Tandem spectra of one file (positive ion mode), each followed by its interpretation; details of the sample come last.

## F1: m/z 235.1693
235.1691 (100, C15H23O2+ (precursor)), 179.1066 (29, C11H15O2+ from *c1cc(C=O)cc(C(C)(C)C)c1O), 57.0703 (20, C4H9+ from *C(C)(C)C), 95.0854 (2, C7H11+ (loss of C8H12O2)), 110.9702 (1), 87.9237 (1), 81.9509 (1)
Call: Likely 3,5-Ditert-butyl-4-hydroxybenzaldehyde, CC(C)(C)c1cc(C=O)cc(C(C)(C)C)c1O (C15H22O2, [M+H]+). (p = 0.88). It comes off at 6.3 min.
Chance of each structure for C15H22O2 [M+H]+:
  3,5-Ditert-butyl-4-hydroxybenzaldehyde, CC(C)(C)c1cc(C=O)cc(C(C)(C)C)c1O 0.88
  3,5-Di-tert-butylsalicylaldehyde, CC(C)(C)c1cc(C=O)c(O)c(C(C)(C)C)c1 0.06
  something else 0.06

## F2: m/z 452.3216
163.1327 (100, C8H19O3+ from *OCCOCCOCCCC), 155.0701 (87, C8H11O3+), 89.0597 (81, C4H9O2+), 145.1222 (70, C8H17O2+ from *CCOCCOCCCC), 317.1956 (48), 217.1068 (33, C10H17O5+), 107.0702 (25, C4H11O3+), 255.1586 (22), 173.0813 (18, C8H13O4+), 157.0856 (18, C8H13O3+), 111.0439 (15, C6H7O2+), 57.0704 (15, C4H9+ from *CCCC), 101.0961 (14, C6H13O+ from *CCOCCCC), 273.1687 (11)
Call: Likely Bis[2-(2-butoxyethoxy)ethyl] hexandioate, CCCCOCCOCCOC(=O)CCCCC(=O)OCCOCCOCCCC (C22H42O8, [M+NH4]+). (p = 0.71). It comes off at 6.4 min.
Chance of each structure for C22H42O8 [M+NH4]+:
  Bis[2-(2-butoxyethoxy)ethyl] hexandioate, CCCCOCCOCCOC(=O)CCCCC(=O)OCCOCCOCCCC 0.71
  bis[2-(2-butoxyethoxy)ethyl] 2-propylpropanedioate, CCCCOCCOCCOC(=O)C(CCC)C(=O)OCCOCCOCCCC 0.03
  something else 0.26

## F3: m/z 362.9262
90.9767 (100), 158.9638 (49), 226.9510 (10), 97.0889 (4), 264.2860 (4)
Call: Probably not a sample metabolite as such: salt cluster ion, C5H5O10Na6+. (p = 0.94). It comes off at 7.4 min.

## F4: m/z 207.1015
207.1014 (100, C12H15O3+ (precursor)), 189.0908 (13, C12H13O2+ (loss of H2O)), 192.0779 (12, C11H12O3+•), 115.9638 (7), 179.1069 (6, C11H15O2+ (loss of CO)), 174.0678 (6, C11H10O2+•), 151.0752 (5, C9H11O2+ (loss of C3H4O)), 177.0547 (5, C10H9O3+ (loss of C2H6)), 176.0832 (4, C11H12O2+•), 159.0803 (3, C11H11O+ (loss of CH4O2)), 175.0749 (2, C11H11O2+ (loss of CH4O)), 133.9747 (2), 158.0732 (2, C11H10O+•), 147.0800 (2, C10H11O+ (loss of C2H4O2))
Call: Best ion formula, uncertain: C12H15O3+. This spectrum alone may not be enough to confirm it. (p = 0.84). It comes off at 6.5 min.
Chance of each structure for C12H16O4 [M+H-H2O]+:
  3,4,5-Trimethoxycinnamyl alcohol, COc1cc(C=CCO)cc(OC)c1OC 0.17
  Acoramol, COc1cc(OC)c(OC)cc1C=CCO 0.04
  something else 0.79

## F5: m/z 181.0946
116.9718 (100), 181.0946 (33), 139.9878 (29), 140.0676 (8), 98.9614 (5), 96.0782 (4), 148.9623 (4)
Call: Best ion formula, uncertain: C7H14N2NaO2+. Much of the strong signal is not assigned to this ion. It comes off at 7.4 min.

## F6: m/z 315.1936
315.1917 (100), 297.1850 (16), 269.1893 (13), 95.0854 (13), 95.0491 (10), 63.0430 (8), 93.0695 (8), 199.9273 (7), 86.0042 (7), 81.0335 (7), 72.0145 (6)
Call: The ion is C18H28NaO3+. Another ion of the same compound would help confirm this. It comes off at 6.6 min.

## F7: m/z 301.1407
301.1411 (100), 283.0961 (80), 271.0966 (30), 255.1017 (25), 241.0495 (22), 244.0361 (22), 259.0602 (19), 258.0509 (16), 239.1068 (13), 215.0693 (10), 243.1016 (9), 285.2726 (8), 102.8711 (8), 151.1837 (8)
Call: The ion is C16H22NaO4+. This scan alone may not settle the call. It comes off at 6.7 min.

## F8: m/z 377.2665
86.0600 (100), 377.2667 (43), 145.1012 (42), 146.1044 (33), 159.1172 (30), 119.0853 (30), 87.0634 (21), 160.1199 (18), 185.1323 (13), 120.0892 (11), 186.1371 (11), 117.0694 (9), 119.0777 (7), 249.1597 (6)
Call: Best ion formula, uncertain: C21H38NaO4+. Another ion of the same compound would help confirm this. It comes off at 7.3 min.

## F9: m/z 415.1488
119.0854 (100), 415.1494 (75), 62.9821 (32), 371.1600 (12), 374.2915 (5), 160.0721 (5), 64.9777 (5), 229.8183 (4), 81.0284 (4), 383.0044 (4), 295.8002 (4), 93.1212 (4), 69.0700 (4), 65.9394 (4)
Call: Losses from the precursor: CO2 to 371.1600. By mass alone: 119.0854 C9H11+. No confident formula. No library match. It comes off at 6.7 min.

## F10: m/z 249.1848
249.1847 (100, C16H25O2+ (precursor)), 193.1221 (69, C12H17O2+ from *c1cc(C(C)=O)cc(C(C)(C)C)c1O), 57.0704 (20, C4H9+ from *C(C)(C)C), 137.0598 (11, C8H9O2+ (loss of C8H16)), 146.0071 (4), 197.0212 (3), 115.8791 (3)
Call: Likely 3',5'-Bis(tert-butyl)-4'-hydroxyacetophenone, CC(=O)c1cc(C(C)(C)C)c(O)c(C(C)(C)C)c1 (C16H24O2, [M+H]+). (p = 0.76). It comes off at 6.4 min.
Chance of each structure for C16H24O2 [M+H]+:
  3',5'-Bis(tert-butyl)-4'-hydroxyacetophenone, CC(=O)c1cc(C(C)(C)C)c(O)c(C(C)(C)C)c1 0.76
  1-(3,5-ditert-butyl-2-hydroxyphenyl)ethanone, CC(=O)c1cc(C(C)(C)C)cc(C(C)(C)C)c1O 0.03
  7-tert-butyl-2,2,8-trimethyl-3,4-dihydrochromen-6-ol, Cc1c2c(cc(O)c1C(C)(C)C)CCC(C)(C)O2 0.03
  something else 0.18

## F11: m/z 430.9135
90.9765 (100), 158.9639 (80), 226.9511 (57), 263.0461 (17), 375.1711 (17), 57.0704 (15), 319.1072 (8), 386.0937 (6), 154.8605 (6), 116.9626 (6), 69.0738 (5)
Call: Probably not a sample metabolite as such: salt cluster ion, C6H6O12Na7+. (p = 0.84). It comes off at 7.4 min.

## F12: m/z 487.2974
375.1714 (100, C21H28O4P+ (loss of C8H16)), 319.1095 (55, C17H20O4P+ (loss of C12H24)), 263.0459 (40, C13H12O4P+), 57.0703 (39, C4H9+), 431.2330 (18, C25H36O4P+ (loss of C4H8)), 425.1418 (5), 50.0195 (3)
Call: Tentatively CC(C)(C)c1cc2c(c(C(C)(C)C)c1)OP(=O)(O)Oc1c(cc(C(C)(C)C)cc1C(C)(C)C)C2 (C29H43O4P, [M+H]+). (p = 0.53). It comes off at 7.3 min.
Chance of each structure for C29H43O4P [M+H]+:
  CC(C)(C)c1cc2c(c(C(C)(C)C)c1)OP(=O)(O)Oc1c(cc(C(C)(C)C)cc1C(C)(C)C)C2 0.53
  CC(C)(C)c1ccc2c(C(C)(C)C)c1Cc1c(C(C)(C)C)ccc(c1C(C)(C)C)OP(=O)(O)O2 0.04
  COP1(=O)Oc2c(cc(C(C)(C)C)cc2C(C)(C)C)-c2cc(C(C)(C)C)cc(C(C)(C)C)c2O1 0.04
  CC(C)(C)c1cc2c(c(C(C)(C)C)c1)Cc1c(cc(C(C)(C)C)cc1C(C)(C)C)OP(=O)(O)O2 0.04
  something else 0.35

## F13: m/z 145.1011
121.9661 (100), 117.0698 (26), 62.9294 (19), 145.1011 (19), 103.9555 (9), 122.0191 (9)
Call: The ion is C11H13+. This scan alone may not settle the call. Much of the strong signal is not assigned to this ion. It comes off at 7.4 min.

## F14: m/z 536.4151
89.0597 (100), 163.1481 (89, C12H19+), 195.1221 (83, C8H19O5+), 121.1010 (82, C9H13+), 107.0854 (74, C8H11+), 133.0858 (64), 219.2101 (59, C16H27+), 135.1166 (41, C10H15+), 283.1750 (36, C12H27O7+), 69.0702 (36, C5H9+), 109.1013 (32, C8H13+), 151.0962 (31, C6H15O4+), 149.1326 (29, C11H17+), 239.1487 (28, C10H23O6+)
Call: Ion C28H58NO8+, likely [M+NH4]+ of C28H54O8; structure open. (p = 0.76). It comes off at 6.2 min.

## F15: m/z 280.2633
263.2367 (100, C18H31O+ (loss of NH3)), 280.2635 (96, C18H34NO+ (precursor)), 81.0700 (82, C6H9+ (loss of C12H25NO)), 95.0855 (82, C7H11+ (loss of C11H23NO)), 245.2263 (79, C18H29+ (loss of H2O + NH3)), 109.1011 (71, C8H13+ (loss of C10H21NO)), 83.0856 (55, C6H11+ (loss of C12H23NO)), 69.0702 (53, C5H9+), 97.1012 (42, C7H13+ (loss of C11H21NO)), 67.0546 (38, C5H7+), 133.1010 (35, C10H13+ (loss of C8H21NO)), 123.1167 (34, C9H15+ (loss of C9H19NO)), 121.1010 (27, C9H13+ (loss of C9H21NO)), 147.1169 (24, C11H15+ (loss of C7H19NO))
Call: The ion is C18H34NO+. Class: Fatty Acyls. (p = 1.00). It comes off at 7.4 min.

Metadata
Source given for the study: environmental samples
Instrument: Q Exactive
Method: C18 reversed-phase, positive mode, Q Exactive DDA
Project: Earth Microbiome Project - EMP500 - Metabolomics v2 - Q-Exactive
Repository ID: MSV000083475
